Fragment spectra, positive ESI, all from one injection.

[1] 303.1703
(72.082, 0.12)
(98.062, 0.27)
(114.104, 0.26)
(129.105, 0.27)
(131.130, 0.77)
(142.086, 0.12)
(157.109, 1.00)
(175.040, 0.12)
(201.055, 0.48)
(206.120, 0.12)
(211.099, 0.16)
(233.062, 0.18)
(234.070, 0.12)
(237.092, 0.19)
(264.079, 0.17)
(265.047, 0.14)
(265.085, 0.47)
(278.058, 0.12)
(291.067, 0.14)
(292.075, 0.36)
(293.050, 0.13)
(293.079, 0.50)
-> Small ions: 131.130 C5H15N4+, 98.062 C5H8NO+, 72.082 C4H10N+. It comes off at 3.6 min.

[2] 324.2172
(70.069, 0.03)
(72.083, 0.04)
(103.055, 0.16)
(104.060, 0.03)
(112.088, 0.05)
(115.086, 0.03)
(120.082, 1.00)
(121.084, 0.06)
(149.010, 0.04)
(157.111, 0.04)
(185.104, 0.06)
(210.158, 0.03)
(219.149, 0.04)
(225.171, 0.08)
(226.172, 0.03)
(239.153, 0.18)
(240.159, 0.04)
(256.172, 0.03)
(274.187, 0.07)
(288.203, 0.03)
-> Ranked ion formulas (unconfirmed): C18H30NO4+, score 0.52. Assuming C18H30NO4+: assigned ions: 120.082 C8H10N+, 103.055 C8H7+. It comes off at 4.0 min.

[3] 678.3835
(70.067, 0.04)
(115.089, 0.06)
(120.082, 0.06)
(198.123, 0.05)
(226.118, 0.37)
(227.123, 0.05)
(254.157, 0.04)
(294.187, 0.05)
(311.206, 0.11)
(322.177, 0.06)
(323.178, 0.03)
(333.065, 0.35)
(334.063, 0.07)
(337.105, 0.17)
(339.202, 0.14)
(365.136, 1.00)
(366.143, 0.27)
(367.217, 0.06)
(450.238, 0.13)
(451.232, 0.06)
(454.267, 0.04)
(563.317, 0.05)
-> Ion C32H52N7O9+, likely [M+H]+ of C32H51N7O9; structure open. This scan alone may not settle the call. It comes off at 4.4 min.
Ranked candidates for C32H51N7O9 [M+H]+: CCC(C)C(NC(=O)C(CCC(N)=O)NC(=O)C1CCCN1C(=O)C(NC(=O)C1CCC(=O)N1)C(C)CC)C(=O)N1CCCC1C(=O)O (in silico) 0.08; CCC(C)C(NC(=O)C(CCC(N)=O)NC(=O)C1CCCN1C(=O)C(CC(C)C)NC(=O)C1CCC(=O)N1)C(=O)N1CCCC1C(=O)O (in silico) 0.03; none of these 0.89
Peaks: 120.082 = C8H10N+; 294.187 = C20H24NO+; 311.206 = C10H27N6O5+; 366.143 = C15H20N5O6+; 450.238 = C21H32N5O6+; 451.232 = C20H31N6O6+

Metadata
Source given for the study: food fermentation metagenome
MS platform: maXis
Preparation in this study: Ethanol extraction of fermented liquids; C18 reversed-phase UHPLC, Bruker maXis Impact, positive polarity LC-MS/MS.
Study design: Untargeted LC-MS/MS metabolomics of commercial and homemade fermented beverages and related liquid foods (beer, wine, kombucha, spirits, kefir and others) from the Global FoodOmics project. Samples differ by product type and there is no experimental intervention.
Extract: ethanol
Method: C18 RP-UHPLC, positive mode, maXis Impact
Project: GFOP - Food - Plate3 fermentedLQ
